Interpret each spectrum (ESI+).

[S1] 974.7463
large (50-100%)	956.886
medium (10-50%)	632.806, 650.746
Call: Composition C54H104NO13+; not identified further. A better scan would help confirm this. Much of the strong signal is not assigned to this ion. Observed at 3730 s.

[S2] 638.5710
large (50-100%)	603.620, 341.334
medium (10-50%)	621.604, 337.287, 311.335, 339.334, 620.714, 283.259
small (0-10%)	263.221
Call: Best ion formula, uncertain: C39H76NO5+. Much of the strong signal is not assigned to this ion. Observed at 3734 s.

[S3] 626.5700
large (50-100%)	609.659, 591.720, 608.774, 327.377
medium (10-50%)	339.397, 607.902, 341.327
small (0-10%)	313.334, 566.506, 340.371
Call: Best ion formula, uncertain: C38H76NO5+. Observed at 3741 s.

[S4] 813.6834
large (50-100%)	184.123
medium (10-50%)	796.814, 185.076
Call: Probably SM 42:2;O2, C47H93N2O6P, as [M+H]+. This ion alone may not settle the call. Estimated probability 0.78. Observed at 3744 s.

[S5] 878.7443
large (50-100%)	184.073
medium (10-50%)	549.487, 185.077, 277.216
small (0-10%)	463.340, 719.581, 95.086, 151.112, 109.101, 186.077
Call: Low-mass fragments fit 109.101 C8H13+, 95.086 C7H11+. No formula scored well. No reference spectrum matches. Observed at 3744 s.

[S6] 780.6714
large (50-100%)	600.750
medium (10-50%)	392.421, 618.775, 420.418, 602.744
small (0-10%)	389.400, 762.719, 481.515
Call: Composition C47H90NO7+; not identified further. A better scan would help confirm this. Much of the strong signal is not assigned to this ion. Observed at 3747 s.

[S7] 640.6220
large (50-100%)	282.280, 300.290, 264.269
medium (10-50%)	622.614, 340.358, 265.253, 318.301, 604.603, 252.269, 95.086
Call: Probably Cer 40:0;O3, C40H81NO4, as [M+H]+. Estimated probability 0.76. Observed at 3748 s.
Assigned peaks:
- 622.614 C40H80NO3+ (loss of H2O)
- 604.603 C40H78NO2+ (loss of 2 H2O)
- 340.358 C22H46NO+
- 318.301 C18H40NO3+
- 300.290 C18H38NO2+
- 282.280 C18H36NO+
- 265.253 C18H33O+
- 264.269 C18H34N+
- 252.269 C17H34N+
- 95.086 C7H11+

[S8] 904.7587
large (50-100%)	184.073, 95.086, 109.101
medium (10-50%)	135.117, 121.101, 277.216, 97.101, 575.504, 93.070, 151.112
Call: Low-mass fragments fit 135.117 C10H15+, 121.101 C9H13+, 109.101 C8H13+, 97.101 C7H13+, 95.086 C7H11+, 93.070 C7H9+. No formula scored well. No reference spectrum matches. Observed at 3751 s.

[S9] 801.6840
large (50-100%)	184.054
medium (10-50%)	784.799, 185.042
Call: Best ion formula, uncertain: C46H94N2O6P+. This ion alone may not settle the call. Much of the strong signal is not assigned to this ion. Observed at 3757 s.

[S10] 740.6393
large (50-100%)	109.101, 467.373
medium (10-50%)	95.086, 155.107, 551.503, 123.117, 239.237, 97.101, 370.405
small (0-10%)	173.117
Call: Best ion formula, uncertain: C44H86NO7+. Observed at 3758 s.
Assigned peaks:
- 551.503 C35H67O4+
- 467.373 C28H51O5+
- 370.405 C24H52NO+
- 239.237 C16H31O+
- 173.117 C9H17O3+
- 155.107 C9H15O2+
- 123.117 C9H15+
- 109.101 C8H13+
- 97.101 C7H13+
- 95.086 C7H11+

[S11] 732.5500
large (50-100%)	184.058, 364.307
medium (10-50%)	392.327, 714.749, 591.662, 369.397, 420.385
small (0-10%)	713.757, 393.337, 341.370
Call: Formula candidates: C40H79NO8P+ (score 0.27, explains 63%). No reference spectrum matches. Observed at 3761 s.

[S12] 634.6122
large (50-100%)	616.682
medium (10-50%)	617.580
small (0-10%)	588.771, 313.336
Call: Likely inorganic or metal-containing ion. Estimated probability 0.80. Observed at 3761 s.

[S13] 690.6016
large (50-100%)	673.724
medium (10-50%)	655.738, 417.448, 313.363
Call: Composition C43H80NO5+; not identified further. A better scan would help confirm this. Much of the strong signal is not assigned to this ion. Observed at 3764 s.

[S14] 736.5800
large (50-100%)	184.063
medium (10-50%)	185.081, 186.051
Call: Best ion formula, uncertain: C40H83NO8P+. A better scan would help confirm this. Much of the strong signal is not assigned to this ion. Observed at 3764 s.

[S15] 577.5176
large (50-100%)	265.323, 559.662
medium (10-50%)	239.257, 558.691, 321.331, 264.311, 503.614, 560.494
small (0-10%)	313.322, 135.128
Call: Composition C37H69O4+; not identified further. A better scan would help confirm this. Observed at 3765 s.

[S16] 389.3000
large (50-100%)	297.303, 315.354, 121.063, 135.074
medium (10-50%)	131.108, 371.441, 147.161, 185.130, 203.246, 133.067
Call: Low-mass fragments fit 147.161 C6H19N4+, 131.108 C7H15O2+. No formula scored well. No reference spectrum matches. Observed at 3767 s.

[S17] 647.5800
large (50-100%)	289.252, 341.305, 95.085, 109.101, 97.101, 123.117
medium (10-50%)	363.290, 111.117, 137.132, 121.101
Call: Low-mass fragments fit 123.117 C9H15+, 121.101 C9H13+, 111.117 C8H15+, 109.101 C8H13+, 97.101 C7H13+, 95.085 C7H11+. Formula candidates: C38H79O7+ (score 0.36, explains 80%). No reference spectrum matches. Observed at 3769 s.

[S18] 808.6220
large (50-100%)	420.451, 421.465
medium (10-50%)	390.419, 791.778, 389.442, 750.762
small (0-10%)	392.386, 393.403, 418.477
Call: Composition C47H87NO7P+; not identified further. A better scan would help confirm this. Much of the strong signal is not assigned to this ion. Observed at 3773 s.

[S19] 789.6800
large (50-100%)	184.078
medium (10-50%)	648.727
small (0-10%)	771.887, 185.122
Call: Best ion formula, uncertain: C45H94N2O6P+. Much of the strong signal is not assigned to this ion. Observed at 3773 s.

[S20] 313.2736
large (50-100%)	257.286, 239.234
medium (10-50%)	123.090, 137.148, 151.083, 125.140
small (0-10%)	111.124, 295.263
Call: Best ion formula, uncertain: C19H37O3+. Observed at 3774 s.

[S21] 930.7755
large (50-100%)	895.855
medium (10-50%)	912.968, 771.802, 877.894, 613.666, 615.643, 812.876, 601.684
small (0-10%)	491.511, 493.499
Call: Best ion formula, uncertain: C57H104NO8+. Much of the strong signal is not assigned to this ion. Observed at 3777 s.

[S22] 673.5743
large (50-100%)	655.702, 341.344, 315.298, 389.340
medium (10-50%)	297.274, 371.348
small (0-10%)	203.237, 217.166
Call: Composition C43H77O5+; not identified further. A better scan would help confirm this. Much of the strong signal is not assigned to this ion. Observed at 3783 s.

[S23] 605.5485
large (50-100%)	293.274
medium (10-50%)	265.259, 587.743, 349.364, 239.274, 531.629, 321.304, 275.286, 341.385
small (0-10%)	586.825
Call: Composition C39H73O4+; not identified further. A better scan would help confirm this. Observed at 3794 s.

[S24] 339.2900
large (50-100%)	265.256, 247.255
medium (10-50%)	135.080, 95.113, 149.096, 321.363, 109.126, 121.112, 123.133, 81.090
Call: Best ion formula, uncertain: C21H39O3+. Much of the strong signal is not assigned to this ion. Observed at 3794 s.

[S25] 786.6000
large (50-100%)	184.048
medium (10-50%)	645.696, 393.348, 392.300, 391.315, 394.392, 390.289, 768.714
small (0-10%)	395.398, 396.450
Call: Best ion formula, uncertain: C44H85NO8P+. Much of the strong signal is not assigned to this ion. Observed at 3799 s.

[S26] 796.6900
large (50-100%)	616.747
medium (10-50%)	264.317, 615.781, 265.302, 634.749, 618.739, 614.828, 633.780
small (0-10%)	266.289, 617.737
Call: Best ion formula, uncertain: C48H92NO7+. The selected precursor is its M+2 isotope peak. Observed at 3803 s.

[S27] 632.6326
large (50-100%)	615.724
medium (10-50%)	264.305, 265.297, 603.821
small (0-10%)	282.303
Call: Composition C42H82NO2+; not identified further. A better scan would help confirm this. Much of the strong signal is not assigned to this ion. Observed at 3805 s.

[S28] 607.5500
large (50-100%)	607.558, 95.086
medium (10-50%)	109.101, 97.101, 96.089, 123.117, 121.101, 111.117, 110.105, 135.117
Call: Low-mass fragments fit 135.117 C10H15+, 123.117 C9H15+, 121.101 C9H13+, 111.117 C8H15+, 109.101 C8H13+, 97.101 C7H13+, 95.086 C7H11+. No formula scored well. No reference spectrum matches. Observed at 3811 s.

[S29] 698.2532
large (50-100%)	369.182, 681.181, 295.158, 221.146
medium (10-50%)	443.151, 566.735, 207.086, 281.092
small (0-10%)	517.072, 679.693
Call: Likely siloxane background ion. A better scan would help confirm this. Estimated probability 0.93. Observed at 3813 s.

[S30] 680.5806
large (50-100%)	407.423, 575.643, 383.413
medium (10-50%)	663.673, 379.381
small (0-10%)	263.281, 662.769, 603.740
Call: Composition C41H78NO6+; not identified further. Class: Glycerolipids. A better scan would help confirm this. Estimated probability 0.98. Observed at 3816 s.
Assigned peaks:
- 407.423 C28H55O+

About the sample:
Organism or sample type: Mus musculus; MERS coronavirus
Instrument: LTQ Orbitrap Velos
Treatment: icMERS-CoV MA1 infection, 5x10^4 pfu
Strain: C57BL/6J-hDPP4
Material: lung
Time: day 2
Dose: 5x10^4 pfu
Method: lipidomics LC-MS/MS positive mode, LTQ Orbitrap Velos, HSS T3
Dataset: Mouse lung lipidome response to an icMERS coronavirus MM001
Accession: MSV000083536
